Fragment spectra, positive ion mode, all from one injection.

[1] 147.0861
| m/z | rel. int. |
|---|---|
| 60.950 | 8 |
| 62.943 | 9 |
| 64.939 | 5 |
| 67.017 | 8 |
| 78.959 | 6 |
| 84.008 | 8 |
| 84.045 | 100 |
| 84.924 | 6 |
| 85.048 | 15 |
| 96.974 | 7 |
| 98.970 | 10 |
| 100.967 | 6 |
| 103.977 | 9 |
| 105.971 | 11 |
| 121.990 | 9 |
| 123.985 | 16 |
No formula scored well. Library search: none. Elutes at 0.3 min.

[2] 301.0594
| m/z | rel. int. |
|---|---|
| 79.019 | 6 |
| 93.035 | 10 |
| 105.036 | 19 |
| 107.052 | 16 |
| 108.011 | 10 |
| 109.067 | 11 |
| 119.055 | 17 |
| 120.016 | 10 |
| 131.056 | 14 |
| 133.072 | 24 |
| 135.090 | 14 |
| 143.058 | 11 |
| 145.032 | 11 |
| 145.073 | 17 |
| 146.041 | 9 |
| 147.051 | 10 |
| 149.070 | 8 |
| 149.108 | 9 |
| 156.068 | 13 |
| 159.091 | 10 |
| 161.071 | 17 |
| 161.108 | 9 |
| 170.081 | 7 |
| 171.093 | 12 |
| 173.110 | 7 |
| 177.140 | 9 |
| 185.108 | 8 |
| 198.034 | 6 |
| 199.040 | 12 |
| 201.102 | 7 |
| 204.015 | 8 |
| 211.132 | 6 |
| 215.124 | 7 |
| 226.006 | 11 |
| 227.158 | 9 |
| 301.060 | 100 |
No formula scored well. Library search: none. Elutes at 0.5 min.

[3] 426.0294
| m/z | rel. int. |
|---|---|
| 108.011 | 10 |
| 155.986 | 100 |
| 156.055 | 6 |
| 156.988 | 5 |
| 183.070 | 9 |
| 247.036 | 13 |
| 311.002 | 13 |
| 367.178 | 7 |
Candidate ion formulas, none certain: C12H18N3O8P2S+ (score 0.09, explains 89%). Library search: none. Elutes at 1.0 min.

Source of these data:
The study covers: Sarcophyton glaucum, Sarcophyton trocheliophorum
MS platform: maXis
Sample: method: C18 reverse phase, ESI positive, maXis
Data set: Sarcophyton coral samples from Palau
Keywords: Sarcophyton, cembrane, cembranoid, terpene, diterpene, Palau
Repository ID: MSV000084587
